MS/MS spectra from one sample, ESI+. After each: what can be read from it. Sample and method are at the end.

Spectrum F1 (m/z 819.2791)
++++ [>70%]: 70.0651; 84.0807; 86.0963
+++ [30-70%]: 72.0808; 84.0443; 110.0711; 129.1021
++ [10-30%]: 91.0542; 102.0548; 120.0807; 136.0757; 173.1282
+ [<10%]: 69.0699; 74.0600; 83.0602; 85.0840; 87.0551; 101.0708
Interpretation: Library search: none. Formula: undetermined. Small ions: 173.1282 C8H17N2O2+, 136.0757 C8H10NO+, 129.1021 C6H13N2O+, 120.0807 C8H10N+, 110.0711 C5H8N3+, 102.0548 C4H8NO2+, 101.0708 C4H9N2O+, 91.0542 C7H7+, 87.0551 C3H7N2O+, 86.0963 C5H12N+, 84.0807 C5H10N+, 84.0443 C4H6NO+, 83.0602 C4H7N2+, 74.0600 C3H8NO+, 72.0808 C4H10N+, 70.0651 C4H8N+, 69.0699 C5H9+. Commonly read as 136.0757 (tyrosine immonium), 120.0807 (phenylalanine immonium), 110.0711 (histidine immonium), though other structures fit. RT 6.0 min.

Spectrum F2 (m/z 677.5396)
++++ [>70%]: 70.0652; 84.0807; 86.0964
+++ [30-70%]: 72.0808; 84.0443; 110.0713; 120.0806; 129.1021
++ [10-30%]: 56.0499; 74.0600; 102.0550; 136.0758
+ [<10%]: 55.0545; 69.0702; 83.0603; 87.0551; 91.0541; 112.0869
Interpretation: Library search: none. Formula: undetermined. Small ions: 136.0758 C8H10NO+, 129.1021 C6H13N2O+, 120.0806 C8H10N+, 112.0869 C5H10N3+, 110.0713 C5H8N3+, 102.0550 C4H8NO2+, 91.0541 C7H7+, 87.0551 C3H7N2O+, 86.0964 C5H12N+, 84.0807 C5H10N+, 84.0443 C4H6NO+, 83.0603 C4H7N2+, 74.0600 C3H8NO+, 72.0808 C4H10N+, 70.0652 C4H8N+, 69.0702 C5H9+, 56.0499 C3H6N+, 55.0545 C4H7+. Commonly read as 136.0758 (tyrosine immonium), 120.0806 (phenylalanine immonium), 110.0713 (histidine immonium), though other structures fit. RT 6.1 min.

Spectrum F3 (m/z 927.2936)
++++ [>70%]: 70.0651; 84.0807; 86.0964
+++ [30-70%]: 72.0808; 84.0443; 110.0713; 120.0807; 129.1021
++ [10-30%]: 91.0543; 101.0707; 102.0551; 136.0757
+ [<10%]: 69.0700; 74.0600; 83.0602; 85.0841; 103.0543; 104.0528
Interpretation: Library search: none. Formula: undetermined. Small ions: 136.0757 C8H10NO+, 129.1021 C6H13N2O+, 120.0807 C8H10N+, 110.0713 C5H8N3+, 102.0551 C4H8NO2+, 101.0707 C4H9N2O+, 91.0543 C7H7+, 86.0964 C5H12N+, 84.0807 C5H10N+, 84.0443 C4H6NO+, 83.0602 C4H7N2+, 74.0600 C3H8NO+, 72.0808 C4H10N+, 70.0651 C4H8N+, 69.0700 C5H9+. Commonly read as 136.0757 (tyrosine immonium), 120.0807 (phenylalanine immonium), 110.0713 (histidine immonium), though other structures fit. RT 5.8 min.

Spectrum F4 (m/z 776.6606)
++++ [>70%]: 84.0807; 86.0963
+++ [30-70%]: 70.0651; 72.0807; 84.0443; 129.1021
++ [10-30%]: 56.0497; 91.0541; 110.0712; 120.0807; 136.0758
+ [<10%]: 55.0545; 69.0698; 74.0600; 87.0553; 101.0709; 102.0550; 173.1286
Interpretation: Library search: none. Formula: undetermined. Small ions: 173.1286 C8H17N2O2+, 136.0758 C8H10NO+, 129.1021 C6H13N2O+, 120.0807 C8H10N+, 110.0712 C5H8N3+, 102.0550 C4H8NO2+, 101.0709 C4H9N2O+, 91.0541 C7H7+, 87.0553 C3H7N2O+, 86.0963 C5H12N+, 84.0807 C5H10N+, 84.0443 C4H6NO+, 74.0600 C3H8NO+, 72.0807 C4H10N+, 70.0651 C4H8N+, 69.0698 C5H9+, 56.0497 C3H6N+, 55.0545 C4H7+. Commonly read as 136.0758 (tyrosine immonium), 120.0807 (phenylalanine immonium), 110.0712 (histidine immonium), though other structures fit. RT 5.9 min.

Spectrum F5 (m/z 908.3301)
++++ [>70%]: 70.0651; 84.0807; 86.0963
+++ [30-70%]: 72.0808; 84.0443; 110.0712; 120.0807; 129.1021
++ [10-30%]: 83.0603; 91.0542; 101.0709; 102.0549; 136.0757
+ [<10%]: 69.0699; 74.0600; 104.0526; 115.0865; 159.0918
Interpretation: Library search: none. Formula: undetermined. Small ions: 159.0918 C10H11N2+, 136.0757 C8H10NO+, 129.1021 C6H13N2O+, 120.0807 C8H10N+, 115.0865 C5H11N2O+, 110.0712 C5H8N3+, 102.0549 C4H8NO2+, 101.0709 C4H9N2O+, 91.0542 C7H7+, 86.0963 C5H12N+, 84.0807 C5H10N+, 84.0443 C4H6NO+, 83.0603 C4H7N2+, 74.0600 C3H8NO+, 72.0808 C4H10N+, 70.0651 C4H8N+, 69.0699 C5H9+. Commonly read as 136.0757 (tyrosine immonium), 120.0807 (phenylalanine immonium), 110.0712 (histidine immonium), though other structures fit. RT 6.0 min.

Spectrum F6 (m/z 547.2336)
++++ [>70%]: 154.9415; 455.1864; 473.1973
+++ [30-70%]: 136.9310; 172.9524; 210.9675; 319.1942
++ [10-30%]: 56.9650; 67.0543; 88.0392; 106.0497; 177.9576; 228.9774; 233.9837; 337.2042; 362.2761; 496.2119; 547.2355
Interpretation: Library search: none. Formula: undetermined. Small ions: 106.0497 C3H8NO3+, 88.0392 C3H6NO2+, 67.0543 C5H7+. RT 5.9 min.

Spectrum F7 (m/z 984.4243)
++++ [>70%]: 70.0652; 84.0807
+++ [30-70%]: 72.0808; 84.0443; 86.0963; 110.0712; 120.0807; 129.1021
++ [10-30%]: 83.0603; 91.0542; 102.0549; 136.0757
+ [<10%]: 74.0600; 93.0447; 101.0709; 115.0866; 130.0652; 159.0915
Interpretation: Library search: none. Formula: undetermined. Small ions: 159.0915 C10H11N2+, 136.0757 C8H10NO+, 130.0652 C9H8N+, 129.1021 C6H13N2O+, 120.0807 C8H10N+, 115.0866 C5H11N2O+, 110.0712 C5H8N3+, 102.0549 C4H8NO2+, 101.0709 C4H9N2O+, 93.0447 C5H5N2+, 91.0542 C7H7+, 86.0963 C5H12N+, 84.0807 C5H10N+, 84.0443 C4H6NO+, 83.0603 C4H7N2+, 74.0600 C3H8NO+, 72.0808 C4H10N+, 70.0652 C4H8N+. Commonly read as 136.0757 (tyrosine immonium), 120.0807 (phenylalanine immonium), 110.0712 (histidine immonium), though other structures fit. RT 6.1 min.

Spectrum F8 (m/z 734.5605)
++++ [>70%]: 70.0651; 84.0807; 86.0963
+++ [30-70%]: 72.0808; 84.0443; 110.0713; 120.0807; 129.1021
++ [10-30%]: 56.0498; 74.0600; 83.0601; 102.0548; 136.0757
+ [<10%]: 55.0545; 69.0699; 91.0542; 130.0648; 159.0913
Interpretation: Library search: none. Ranked ion formulas (unconfirmed): C49H72N3O2+ (score 0.16, explains 100%). Small ions: 159.0913 C10H11N2+, 136.0757 C8H10NO+, 130.0648 C9H8N+, 129.1021 C6H13N2O+, 120.0807 C8H10N+, 110.0713 C5H8N3+, 102.0548 C4H8NO2+, 91.0542 C7H7+, 86.0963 C5H12N+, 84.0807 C5H10N+, 84.0443 C4H6NO+, 83.0601 C4H7N2+, 74.0600 C3H8NO+, 72.0808 C4H10N+, 70.0651 C4H8N+, 69.0699 C5H9+, 56.0498 C3H6N+, 55.0545 C4H7+. Commonly read as 136.0757 (tyrosine immonium), 120.0807 (phenylalanine immonium), 110.0713 (histidine immonium), though other structures fit. RT 6.0 min.

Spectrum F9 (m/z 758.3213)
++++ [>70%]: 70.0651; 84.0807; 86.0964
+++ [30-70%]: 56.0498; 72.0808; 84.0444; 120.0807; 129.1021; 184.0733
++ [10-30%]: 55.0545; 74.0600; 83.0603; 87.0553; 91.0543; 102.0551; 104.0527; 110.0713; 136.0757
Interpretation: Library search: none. Formula: undetermined. Small ions: 136.0757 C8H10NO+, 129.1021 C6H13N2O+, 120.0807 C8H10N+, 110.0713 C5H8N3+, 102.0551 C4H8NO2+, 91.0543 C7H7+, 87.0553 C3H7N2O+, 86.0964 C5H12N+, 84.0807 C5H10N+, 84.0444 C4H6NO+, 83.0603 C4H7N2+, 74.0600 C3H8NO+, 72.0808 C4H10N+, 70.0651 C4H8N+, 56.0498 C3H6N+, 55.0545 C4H7+. Commonly read as 136.0757 (tyrosine immonium), 120.0807 (phenylalanine immonium), 110.0713 (histidine immonium), though other structures fit. RT 5.9 min.

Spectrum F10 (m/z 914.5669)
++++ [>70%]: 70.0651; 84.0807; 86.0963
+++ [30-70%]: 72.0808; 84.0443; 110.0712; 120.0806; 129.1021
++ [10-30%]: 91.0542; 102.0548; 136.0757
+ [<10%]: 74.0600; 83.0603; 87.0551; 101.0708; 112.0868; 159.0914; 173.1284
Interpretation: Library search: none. Formula: undetermined. Small ions: 173.1284 C8H17N2O2+, 159.0914 C10H11N2+, 136.0757 C8H10NO+, 129.1021 C6H13N2O+, 120.0806 C8H10N+, 112.0868 C5H10N3+, 110.0712 C5H8N3+, 102.0548 C4H8NO2+, 101.0708 C4H9N2O+, 91.0542 C7H7+, 87.0551 C3H7N2O+, 86.0963 C5H12N+, 84.0807 C5H10N+, 84.0443 C4H6NO+, 83.0603 C4H7N2+, 74.0600 C3H8NO+, 72.0808 C4H10N+, 70.0651 C4H8N+. Commonly read as 136.0757 (tyrosine immonium), 120.0806 (phenylalanine immonium), 110.0712 (histidine immonium), though other structures fit. RT 5.9 min.

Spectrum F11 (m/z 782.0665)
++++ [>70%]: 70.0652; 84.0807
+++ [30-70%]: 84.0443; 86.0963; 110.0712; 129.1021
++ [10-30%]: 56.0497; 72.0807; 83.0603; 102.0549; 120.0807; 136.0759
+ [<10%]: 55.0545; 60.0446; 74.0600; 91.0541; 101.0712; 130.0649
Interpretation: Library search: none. Formula: undetermined. Small ions: 136.0759 C8H10NO+, 130.0649 C9H8N+, 129.1021 C6H13N2O+, 120.0807 C8H10N+, 110.0712 C5H8N3+, 102.0549 C4H8NO2+, 101.0712 C4H9N2O+, 91.0541 C7H7+, 86.0963 C5H12N+, 84.0807 C5H10N+, 84.0443 C4H6NO+, 83.0603 C4H7N2+, 74.0600 C3H8NO+, 72.0807 C4H10N+, 70.0652 C4H8N+, 60.0446 C2H6NO+, 56.0497 C3H6N+, 55.0545 C4H7+. Commonly read as 120.0807 (phenylalanine immonium), 110.0712 (histidine immonium), 86.0963 (leucine or isoleucine immonium), though other structures fit. RT 6.2 min.

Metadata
Organism or sample type: Mus musculus
MS platform: Q Exactive
Method: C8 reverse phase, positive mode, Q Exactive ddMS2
Setting: jejunum
Material: small intestine tissue
Treatment: uninfected control
Health: healthy
Time: 12 days post infection
Distance from anus: 35 cm
Project: Mice GIMap Small-Intestine Positive
